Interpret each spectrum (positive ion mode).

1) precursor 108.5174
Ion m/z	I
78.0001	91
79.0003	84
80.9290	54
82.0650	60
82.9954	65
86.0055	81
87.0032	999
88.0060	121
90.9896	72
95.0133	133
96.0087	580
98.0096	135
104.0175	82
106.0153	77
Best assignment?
No confident match or formula. Retention time: 7.2 min.

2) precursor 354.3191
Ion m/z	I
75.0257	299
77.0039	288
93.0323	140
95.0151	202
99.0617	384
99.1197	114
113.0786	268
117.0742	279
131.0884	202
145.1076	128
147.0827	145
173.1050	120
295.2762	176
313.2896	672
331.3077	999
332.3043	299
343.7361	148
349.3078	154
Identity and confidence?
Small ions: 145.1076 C5H13N4O+. Retention time: 7.2 min.

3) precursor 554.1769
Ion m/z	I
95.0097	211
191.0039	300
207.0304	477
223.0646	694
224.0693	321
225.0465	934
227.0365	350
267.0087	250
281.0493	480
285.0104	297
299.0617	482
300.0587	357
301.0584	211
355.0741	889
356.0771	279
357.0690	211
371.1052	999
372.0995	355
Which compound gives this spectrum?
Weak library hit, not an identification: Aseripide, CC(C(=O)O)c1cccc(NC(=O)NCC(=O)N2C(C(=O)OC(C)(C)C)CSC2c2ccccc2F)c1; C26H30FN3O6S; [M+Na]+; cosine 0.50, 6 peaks. Retention time: 7.2 min.

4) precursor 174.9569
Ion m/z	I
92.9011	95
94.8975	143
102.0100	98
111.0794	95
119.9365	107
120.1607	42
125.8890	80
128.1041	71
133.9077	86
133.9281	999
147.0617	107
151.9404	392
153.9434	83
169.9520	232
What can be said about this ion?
Reads as iron adduct ion (FeC3H5NO4+). (p = 0.69). Retention time: 7.2 min.

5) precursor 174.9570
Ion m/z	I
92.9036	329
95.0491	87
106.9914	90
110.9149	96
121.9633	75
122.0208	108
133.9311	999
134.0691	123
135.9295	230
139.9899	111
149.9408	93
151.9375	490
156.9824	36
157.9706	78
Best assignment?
Likely inorganic or metal-containing ion. (p = 0.80). Retention time: 7.2 min.

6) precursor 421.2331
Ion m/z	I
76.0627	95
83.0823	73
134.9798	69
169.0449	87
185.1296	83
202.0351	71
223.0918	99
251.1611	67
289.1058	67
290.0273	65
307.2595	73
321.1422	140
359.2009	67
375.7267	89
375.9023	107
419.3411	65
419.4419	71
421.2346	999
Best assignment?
Best ion formula, uncertain: C18H39NaO7P+. This scan alone may not settle the call. Retention time: 7.2 min.

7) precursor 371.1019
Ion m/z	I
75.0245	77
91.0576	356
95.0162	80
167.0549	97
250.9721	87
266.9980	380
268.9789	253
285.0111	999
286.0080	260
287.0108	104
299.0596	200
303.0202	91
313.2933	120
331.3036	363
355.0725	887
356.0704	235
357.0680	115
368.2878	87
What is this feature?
Likely siloxane background ion. (p = 0.95). Retention time: 7.3 min.

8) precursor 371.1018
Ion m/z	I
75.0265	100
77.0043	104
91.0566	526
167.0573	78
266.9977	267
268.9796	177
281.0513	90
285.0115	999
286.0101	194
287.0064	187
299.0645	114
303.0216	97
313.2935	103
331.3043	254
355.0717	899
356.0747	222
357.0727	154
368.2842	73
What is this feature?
Likely siloxane background ion. (p = 0.95). Retention time: 7.3 min.

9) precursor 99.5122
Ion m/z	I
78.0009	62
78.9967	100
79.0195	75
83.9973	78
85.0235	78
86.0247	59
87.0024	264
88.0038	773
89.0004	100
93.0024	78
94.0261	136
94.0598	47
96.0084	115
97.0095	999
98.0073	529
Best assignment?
No confident match or formula. Retention time: 7.3 min.

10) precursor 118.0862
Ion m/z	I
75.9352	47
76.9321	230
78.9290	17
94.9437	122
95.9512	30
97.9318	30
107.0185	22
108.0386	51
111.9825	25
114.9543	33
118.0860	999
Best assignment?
Best ion formula, uncertain: C5H12NO2+. This scan alone may not settle the call. Retention time: 7.3 min.

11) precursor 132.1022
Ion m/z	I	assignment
79.9957	38
81.8938	23
86.0957	999	C5H12N+ (CH2O2 lost)
88.0033	105
90.0523	58
92.9018	51
97.0064	68
103.9442	41
104.9523	20
105.9458	38
106.0706	46
114.0872	14
115.9622	79
118.9765	38
132.1006	122	C6H14NO2+ precursor
Which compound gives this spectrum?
Tentatively Leucine, CC(C)CC(N)C(=O)O or a related isomer (C6H13NO2, [M+H]+). Likely class: Carboxylic acids and derivatives. (p = 0.51). Retention time: 7.3 min.
Chance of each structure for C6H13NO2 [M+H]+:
  Leucine, CC(C)CC(N)C(=O)O, p=0.51
  Isoleucine, CCC(C)C(N)C(=O)O, p=0.07
  none of these, p=0.42

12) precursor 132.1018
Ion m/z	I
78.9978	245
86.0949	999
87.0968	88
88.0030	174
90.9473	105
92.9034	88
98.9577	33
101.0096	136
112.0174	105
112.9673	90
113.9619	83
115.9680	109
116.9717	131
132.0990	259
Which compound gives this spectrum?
Ion formula C6H14NO2+; adduct and structure open. Retention time: 7.4 min.

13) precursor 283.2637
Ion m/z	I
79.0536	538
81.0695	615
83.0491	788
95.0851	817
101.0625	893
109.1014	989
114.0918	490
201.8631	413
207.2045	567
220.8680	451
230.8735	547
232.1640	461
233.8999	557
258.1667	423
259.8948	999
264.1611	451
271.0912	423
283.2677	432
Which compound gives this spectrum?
Best ion formula, uncertain: C18H35O2+. Some main peaks are unassigned, so the spectrum may be mixed. Retention time: 7.4 min.

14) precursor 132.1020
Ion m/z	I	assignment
76.9310	47
83.9961	64
86.0961	999	C5H12N+ (CH2O2 lost)
87.0930	59
88.0000	94
92.9048	184
97.0097	184
98.0004	73
100.0139	112
101.0126	50
106.0156	206
107.0122	47
109.0168	83
110.0135	117
113.9617	41
115.9620	156
116.9661	88
132.1008	691	C6H14NO2+ precursor
Identity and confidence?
Ion formula C6H14NO2+; adduct and structure open. This scan alone may not settle the call. (p = 0.98). Retention time: 7.4 min.

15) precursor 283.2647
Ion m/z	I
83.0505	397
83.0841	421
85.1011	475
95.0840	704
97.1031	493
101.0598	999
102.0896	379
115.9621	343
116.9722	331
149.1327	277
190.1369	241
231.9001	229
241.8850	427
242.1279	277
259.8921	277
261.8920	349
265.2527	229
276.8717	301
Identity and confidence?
Best ion formula, uncertain: C18H35O2+. Some main peaks are unassigned, so the spectrum may be mixed. Retention time: 7.4 min.

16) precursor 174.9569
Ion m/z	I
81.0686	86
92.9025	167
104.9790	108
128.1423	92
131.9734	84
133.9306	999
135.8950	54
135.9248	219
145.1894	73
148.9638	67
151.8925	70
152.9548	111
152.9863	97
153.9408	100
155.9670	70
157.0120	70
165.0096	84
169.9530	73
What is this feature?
Likely inorganic or metal-containing ion. This scan alone may not settle the call. (p = 0.67). Retention time: 7.4 min.

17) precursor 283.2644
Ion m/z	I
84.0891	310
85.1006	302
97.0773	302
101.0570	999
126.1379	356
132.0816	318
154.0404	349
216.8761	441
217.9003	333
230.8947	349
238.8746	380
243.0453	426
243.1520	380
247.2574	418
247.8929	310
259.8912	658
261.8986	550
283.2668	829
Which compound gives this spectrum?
Small ions: 85.1006 C6H13+. Retention time: 7.4 min.

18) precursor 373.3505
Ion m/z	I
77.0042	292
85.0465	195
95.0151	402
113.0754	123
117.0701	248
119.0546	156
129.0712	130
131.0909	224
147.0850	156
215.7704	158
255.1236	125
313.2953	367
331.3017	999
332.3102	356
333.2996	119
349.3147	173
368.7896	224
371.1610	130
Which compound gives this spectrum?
Losses from the precursor: C3H6 to 331.3017. Small ions: 129.0712 C10H9+, 117.0701 C9H9+. Retention time: 7.4 min.

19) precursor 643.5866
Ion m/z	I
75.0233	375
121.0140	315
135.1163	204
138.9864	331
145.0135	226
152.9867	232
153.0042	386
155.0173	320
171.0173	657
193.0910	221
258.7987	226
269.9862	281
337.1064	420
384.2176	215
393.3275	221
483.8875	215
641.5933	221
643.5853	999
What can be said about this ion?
Unassigned. Retention time: 7.4 min.

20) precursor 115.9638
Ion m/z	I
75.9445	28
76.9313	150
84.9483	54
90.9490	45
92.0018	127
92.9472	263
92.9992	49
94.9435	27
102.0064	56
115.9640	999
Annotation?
Likely inorganic or metal-containing ion. This scan alone may not settle the call. (p = 0.55). Retention time: 7.5 min.

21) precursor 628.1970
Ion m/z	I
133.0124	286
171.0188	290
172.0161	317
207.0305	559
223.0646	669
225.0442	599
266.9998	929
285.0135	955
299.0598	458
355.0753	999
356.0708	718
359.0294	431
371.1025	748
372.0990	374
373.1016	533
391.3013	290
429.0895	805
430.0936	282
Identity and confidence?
Likely siloxane background ion. This scan alone may not settle the call. (p = 0.92). Retention time: 7.6 min.

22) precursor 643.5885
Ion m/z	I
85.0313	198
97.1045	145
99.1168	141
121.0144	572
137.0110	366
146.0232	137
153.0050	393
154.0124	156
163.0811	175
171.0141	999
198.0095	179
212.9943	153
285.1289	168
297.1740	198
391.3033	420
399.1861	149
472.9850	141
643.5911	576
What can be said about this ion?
Small ions: 99.1168 C7H15+. Retention time: 7.6 min.

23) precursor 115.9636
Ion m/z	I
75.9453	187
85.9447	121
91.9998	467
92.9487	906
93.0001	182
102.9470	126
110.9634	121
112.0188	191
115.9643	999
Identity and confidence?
Likely inorganic or metal-containing ion. This scan alone may not settle the call. (p = 0.72). Retention time: 7.6 min.

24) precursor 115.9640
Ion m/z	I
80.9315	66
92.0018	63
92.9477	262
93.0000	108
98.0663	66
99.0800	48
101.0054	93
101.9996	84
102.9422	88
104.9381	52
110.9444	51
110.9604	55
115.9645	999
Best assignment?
Likely inorganic or metal-containing ion. This scan alone may not settle the call. (p = 0.75). Retention time: 7.6 min.

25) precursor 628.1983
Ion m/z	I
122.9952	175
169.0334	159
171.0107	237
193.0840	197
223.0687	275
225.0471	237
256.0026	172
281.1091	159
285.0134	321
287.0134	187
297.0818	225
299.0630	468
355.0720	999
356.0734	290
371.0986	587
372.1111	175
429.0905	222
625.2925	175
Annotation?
Likely siloxane background ion. This scan alone may not settle the call. (p = 0.93). Retention time: 7.7 min.

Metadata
Instrument: maXis
Run type: blank
Study: CMI - UVA Fecal Metabolomics 10.11.2018
